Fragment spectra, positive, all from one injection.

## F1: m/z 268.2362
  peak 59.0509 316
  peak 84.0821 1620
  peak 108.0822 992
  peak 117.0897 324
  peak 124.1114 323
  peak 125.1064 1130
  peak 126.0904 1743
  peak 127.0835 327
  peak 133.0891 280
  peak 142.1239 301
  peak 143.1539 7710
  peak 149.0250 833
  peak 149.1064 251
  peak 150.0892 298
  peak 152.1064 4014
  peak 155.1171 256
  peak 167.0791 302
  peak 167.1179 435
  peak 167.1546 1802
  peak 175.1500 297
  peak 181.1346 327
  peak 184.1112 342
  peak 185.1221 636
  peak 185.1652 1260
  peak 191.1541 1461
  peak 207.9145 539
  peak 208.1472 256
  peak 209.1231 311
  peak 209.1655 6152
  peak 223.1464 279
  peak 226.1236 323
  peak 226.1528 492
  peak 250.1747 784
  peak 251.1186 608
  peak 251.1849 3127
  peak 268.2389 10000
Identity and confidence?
By mass alone: 143.1539 C8H19N2+. No confident formula. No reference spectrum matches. Elutes at 2.5 min.

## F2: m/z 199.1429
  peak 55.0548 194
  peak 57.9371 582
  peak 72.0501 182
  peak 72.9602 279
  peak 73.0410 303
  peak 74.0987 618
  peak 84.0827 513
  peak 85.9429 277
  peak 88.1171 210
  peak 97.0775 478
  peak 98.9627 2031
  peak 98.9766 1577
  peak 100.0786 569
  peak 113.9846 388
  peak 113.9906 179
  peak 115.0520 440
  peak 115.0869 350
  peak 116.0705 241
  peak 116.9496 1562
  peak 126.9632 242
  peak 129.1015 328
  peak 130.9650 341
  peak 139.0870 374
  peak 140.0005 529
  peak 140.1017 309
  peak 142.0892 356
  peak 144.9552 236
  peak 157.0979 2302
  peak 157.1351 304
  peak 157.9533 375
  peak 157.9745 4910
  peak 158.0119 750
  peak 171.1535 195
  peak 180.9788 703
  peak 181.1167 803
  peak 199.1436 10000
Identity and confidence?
Tentative composition C10H19N2O2+. The call may need more than this one scan. Elutes at 2.5 min.

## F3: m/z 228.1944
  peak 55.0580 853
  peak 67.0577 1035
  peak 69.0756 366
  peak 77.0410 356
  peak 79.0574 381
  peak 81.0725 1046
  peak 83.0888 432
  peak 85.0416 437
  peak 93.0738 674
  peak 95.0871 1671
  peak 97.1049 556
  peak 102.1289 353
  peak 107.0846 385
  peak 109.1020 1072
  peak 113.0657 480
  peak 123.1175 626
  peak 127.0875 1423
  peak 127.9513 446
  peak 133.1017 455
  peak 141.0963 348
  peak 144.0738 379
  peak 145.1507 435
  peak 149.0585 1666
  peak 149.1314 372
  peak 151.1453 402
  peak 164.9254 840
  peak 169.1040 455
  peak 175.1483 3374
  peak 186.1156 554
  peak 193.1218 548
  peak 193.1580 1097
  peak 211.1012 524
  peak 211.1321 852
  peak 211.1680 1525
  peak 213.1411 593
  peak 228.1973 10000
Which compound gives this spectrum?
Tentative composition C13H26NO2+. A better scan would help confirm this. Elutes at 2.5 min.

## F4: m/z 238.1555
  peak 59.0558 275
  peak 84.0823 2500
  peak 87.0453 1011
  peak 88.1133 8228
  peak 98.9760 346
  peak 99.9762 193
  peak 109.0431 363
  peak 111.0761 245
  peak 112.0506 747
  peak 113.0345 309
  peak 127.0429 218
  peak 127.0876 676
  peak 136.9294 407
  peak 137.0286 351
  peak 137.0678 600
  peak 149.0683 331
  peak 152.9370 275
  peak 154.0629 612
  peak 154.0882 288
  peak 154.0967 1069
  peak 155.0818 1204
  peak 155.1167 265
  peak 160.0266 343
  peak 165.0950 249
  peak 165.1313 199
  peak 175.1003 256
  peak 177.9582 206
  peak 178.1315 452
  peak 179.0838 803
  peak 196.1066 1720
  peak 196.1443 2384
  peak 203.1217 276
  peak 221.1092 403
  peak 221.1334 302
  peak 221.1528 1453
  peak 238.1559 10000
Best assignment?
Tentative composition C12H20N3O2+. A better scan would help confirm this. (p = 0.72). Elutes at 2.5 min.
Assigned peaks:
  238.1559 precursor
  221.1528 C12H19N3O+•
  196.1443 C10H18N3O+ loss of C2H2O
  155.0818 C7H11N2O2+ loss of C5H9N
  154.0967 C7H12N3O+ loss of C5H8O
  127.0876 C6H11N2O+ loss of C6H9NO
  112.0506 C4H6N3O+ loss of C8H14O
  88.1133 C5H14N+ loss of C7H6N2O2

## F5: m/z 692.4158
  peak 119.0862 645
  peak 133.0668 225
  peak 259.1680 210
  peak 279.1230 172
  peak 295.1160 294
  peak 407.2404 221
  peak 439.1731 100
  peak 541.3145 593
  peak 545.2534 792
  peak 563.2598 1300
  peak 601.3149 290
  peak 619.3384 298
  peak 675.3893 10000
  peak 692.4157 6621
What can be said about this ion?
Neutral losses: NH3 to 675.3893. By mass alone: 119.0862 C9H11+. No confident formula. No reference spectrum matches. Elutes at 2.6 min.

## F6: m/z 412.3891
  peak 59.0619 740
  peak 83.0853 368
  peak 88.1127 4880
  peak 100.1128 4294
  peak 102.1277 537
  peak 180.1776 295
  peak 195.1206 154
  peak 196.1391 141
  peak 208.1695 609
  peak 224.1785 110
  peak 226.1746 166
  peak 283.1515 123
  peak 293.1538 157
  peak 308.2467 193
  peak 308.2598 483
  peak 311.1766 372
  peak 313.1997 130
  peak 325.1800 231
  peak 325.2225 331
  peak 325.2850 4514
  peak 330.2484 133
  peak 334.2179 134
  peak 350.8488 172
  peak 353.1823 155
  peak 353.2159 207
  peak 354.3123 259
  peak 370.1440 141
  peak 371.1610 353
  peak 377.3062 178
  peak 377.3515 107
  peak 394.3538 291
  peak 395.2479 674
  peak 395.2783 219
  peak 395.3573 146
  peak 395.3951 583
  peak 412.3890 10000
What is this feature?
Ion C24H50N3O2+, likely [M+H]+ of C24H49N3O2; structure open. A better scan would help confirm this. (p = 0.74). Elutes at 2.6 min.
Ranked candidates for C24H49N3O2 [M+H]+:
  N'-(6-aminohexyl)octadecanediamide, NCCCCCCNC(=O)CCCCCCCCCCCCCCCCC(N)=O 0.34
  none of these 0.66
Assigned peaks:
  412.3890 precursor
  354.3123 C20H40N3O2+ loss of C4H10
  325.2850 C19H37N2O2+ loss of C5H13N
  208.1695 C13H22NO+
  102.1277 C6H16N+
  100.1128 C6H14N+
  88.1127 C5H14N+
  83.0853 C6H11+

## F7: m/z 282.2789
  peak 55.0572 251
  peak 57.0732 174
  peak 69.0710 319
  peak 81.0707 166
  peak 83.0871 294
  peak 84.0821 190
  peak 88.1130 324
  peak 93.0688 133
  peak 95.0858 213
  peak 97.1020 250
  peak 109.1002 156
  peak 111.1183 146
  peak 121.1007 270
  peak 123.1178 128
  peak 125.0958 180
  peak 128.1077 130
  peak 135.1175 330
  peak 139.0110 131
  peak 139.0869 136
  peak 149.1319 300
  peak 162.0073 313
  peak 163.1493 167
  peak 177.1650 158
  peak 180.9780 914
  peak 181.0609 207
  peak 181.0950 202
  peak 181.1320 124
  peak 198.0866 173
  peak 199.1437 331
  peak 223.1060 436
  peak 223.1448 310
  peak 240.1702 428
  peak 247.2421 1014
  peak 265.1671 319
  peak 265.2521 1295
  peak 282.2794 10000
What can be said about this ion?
The ion is C18H36NO+. Elutes at 2.7 min.

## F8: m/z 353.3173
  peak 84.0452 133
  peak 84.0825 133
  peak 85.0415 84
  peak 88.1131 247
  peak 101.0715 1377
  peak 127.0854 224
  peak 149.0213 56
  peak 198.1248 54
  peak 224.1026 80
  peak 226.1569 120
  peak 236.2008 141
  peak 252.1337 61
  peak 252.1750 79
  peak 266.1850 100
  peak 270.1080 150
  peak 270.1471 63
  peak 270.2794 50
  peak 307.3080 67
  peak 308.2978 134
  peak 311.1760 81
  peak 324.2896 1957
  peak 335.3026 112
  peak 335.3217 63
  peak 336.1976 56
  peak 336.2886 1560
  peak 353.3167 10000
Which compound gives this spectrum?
Tentative composition C21H41N2O2+. (p = 0.62). Elutes at 2.9 min.
Assigned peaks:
  353.3167 precursor
  336.2886 C21H38NO2+ loss of NH3
  324.2896 C20H38NO2+ loss of CH3N
  236.2008 C15H26NO+ loss of C6H15NO
  101.0715 C4H9N2O+
  88.1131 C5H14N+
  84.0452 C4H6NO+

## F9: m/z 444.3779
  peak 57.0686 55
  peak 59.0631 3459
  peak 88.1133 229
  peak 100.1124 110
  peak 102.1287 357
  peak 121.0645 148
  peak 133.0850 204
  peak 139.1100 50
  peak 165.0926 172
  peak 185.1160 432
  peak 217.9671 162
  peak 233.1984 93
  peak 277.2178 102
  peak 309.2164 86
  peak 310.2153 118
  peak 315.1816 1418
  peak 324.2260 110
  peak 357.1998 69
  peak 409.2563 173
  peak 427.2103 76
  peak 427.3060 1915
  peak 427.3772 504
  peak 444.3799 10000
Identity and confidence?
By mass alone: 102.1287 C6H16N+, 88.1133 C5H14N+. No confident formula. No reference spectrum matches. Elutes at 3.0 min.

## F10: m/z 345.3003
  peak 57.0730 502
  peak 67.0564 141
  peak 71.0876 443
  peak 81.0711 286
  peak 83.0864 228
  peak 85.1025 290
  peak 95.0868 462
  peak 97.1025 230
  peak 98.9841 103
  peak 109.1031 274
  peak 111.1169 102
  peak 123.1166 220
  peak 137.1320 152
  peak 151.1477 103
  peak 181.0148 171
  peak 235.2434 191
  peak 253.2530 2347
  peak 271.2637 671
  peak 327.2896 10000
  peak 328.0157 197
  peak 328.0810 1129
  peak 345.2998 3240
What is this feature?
Tentatively the lipid MG 17:0 (C20H40O4, [M+H]+). (p = 0.62). Elutes at 3.1 min.
Assigned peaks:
  345.2998 precursor
  327.2896 C20H39O3+ loss of H2O
  271.2637 C17H35O2+ loss of C3H6O2
  253.2530 C17H33O+ loss of C3H8O3
  95.0868 C7H11+

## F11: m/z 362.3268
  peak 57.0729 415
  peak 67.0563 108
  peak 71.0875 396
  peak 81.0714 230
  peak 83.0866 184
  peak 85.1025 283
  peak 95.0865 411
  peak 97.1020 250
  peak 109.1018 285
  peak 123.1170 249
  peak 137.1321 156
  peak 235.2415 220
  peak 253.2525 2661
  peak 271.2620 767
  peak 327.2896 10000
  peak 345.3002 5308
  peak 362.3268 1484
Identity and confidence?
Probably MG 17:0, C20H40O4, as [M+NH4]+. (p = 0.83). Elutes at 3.1 min.
Assigned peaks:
  362.3268 precursor
  345.3002 C20H41O4+ loss of NH3
  327.2896 C20H39O3+ loss of H2O + NH3
  271.2620 C17H35O2+ loss of C3H9NO2
  253.2525 C17H33O+ loss of C3H11NO3
  95.0865 C7H11+

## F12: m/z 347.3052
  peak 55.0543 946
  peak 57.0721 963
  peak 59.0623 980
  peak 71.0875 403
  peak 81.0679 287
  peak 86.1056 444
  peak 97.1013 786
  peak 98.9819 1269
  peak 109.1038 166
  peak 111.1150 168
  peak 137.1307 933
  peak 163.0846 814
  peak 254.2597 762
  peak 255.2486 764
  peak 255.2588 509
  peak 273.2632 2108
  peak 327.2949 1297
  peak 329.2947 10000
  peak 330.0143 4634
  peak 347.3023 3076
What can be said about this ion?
Neutral losses: H2O to 329.2947. By mass alone: 97.1013 C7H13+, 55.0543 C4H7+. No confident formula. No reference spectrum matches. Elutes at 3.2 min.

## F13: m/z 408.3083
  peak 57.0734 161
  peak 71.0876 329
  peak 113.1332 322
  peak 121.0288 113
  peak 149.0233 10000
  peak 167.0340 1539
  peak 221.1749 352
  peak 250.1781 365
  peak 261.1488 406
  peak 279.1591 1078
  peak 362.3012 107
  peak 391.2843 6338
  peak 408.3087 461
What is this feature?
Ion C24H42NO4+, likely [M+NH4]+ of C24H38O4; structure open. Likely class: Benzene and substituted derivatives. (p = 0.87). Elutes at 3.3 min.
Ranked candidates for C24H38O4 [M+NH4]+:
  Bis(2-ethylhexyl) terephthalate, CCCCC(CC)COC(=O)c1ccc(C(=O)OCC(CC)CCCC)cc1 0.30
  bis(2-ethylhexyl) benzene-1,3-dicarboxylate, CCCCC(CC)COC(=O)c1cccc(C(=O)OCC(CC)CCCC)c1 0.09
  dioctyl benzene-1,4-dicarboxylate, CCCCCCCCOC(=O)c1ccc(C(=O)OCCCCCCCC)cc1 0.06
  bis(6-methylheptyl) benzene-1,3-dicarboxylate, CC(C)CCCCCOC(=O)c1cccc(C(=O)OCCCCCC(C)C)c1 0.04
  dioctyl benzene-1,3-dicarboxylate, CCCCCCCCOC(=O)c1cccc(C(=O)OCCCCCCCC)c1 0.04
  none of these 0.47
Assigned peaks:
  408.3087 precursor
  391.2843 C24H39O4+ loss of NH3
  279.1591 C16H23O4+ loss of C8H19N
  167.0340 C8H7O4+
  149.0233 C8H5O3+

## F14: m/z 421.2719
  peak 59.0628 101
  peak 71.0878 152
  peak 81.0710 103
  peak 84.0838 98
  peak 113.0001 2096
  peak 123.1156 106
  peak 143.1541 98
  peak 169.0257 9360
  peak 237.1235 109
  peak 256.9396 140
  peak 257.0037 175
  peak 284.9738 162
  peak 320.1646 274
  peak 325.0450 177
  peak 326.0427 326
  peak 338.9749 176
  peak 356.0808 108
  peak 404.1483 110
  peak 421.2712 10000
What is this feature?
Formula candidates: C21H42O6P+ (49% of fragment height). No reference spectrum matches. Elutes at 3.3 min.

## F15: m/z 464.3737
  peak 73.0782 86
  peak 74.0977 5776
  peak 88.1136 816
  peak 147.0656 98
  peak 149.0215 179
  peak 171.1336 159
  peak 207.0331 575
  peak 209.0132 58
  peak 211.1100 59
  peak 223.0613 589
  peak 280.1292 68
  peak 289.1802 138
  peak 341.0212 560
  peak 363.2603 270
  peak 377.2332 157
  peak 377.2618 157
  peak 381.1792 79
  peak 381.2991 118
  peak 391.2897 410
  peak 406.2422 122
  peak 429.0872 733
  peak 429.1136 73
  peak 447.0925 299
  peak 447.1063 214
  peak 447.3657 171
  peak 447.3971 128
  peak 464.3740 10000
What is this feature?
Tentative composition C28H50NO4+. A better scan would help confirm this. Elutes at 3.3 min.

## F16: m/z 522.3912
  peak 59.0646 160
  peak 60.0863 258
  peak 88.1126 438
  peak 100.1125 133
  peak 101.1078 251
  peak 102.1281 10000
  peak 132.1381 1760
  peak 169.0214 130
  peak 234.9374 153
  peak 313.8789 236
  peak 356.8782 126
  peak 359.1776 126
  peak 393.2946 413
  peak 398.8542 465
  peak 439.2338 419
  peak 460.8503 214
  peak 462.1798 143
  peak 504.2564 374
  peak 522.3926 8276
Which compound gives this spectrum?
Tentative composition C27H57NO6P+. (p = 0.60). Elutes at 3.3 min.
Assigned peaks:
  522.3926 precursor
  132.1381 C7H18NO+
  102.1281 C6H16N+
  88.1126 C5H14N+

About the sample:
Material: lipid standards
Run type: standard
Method: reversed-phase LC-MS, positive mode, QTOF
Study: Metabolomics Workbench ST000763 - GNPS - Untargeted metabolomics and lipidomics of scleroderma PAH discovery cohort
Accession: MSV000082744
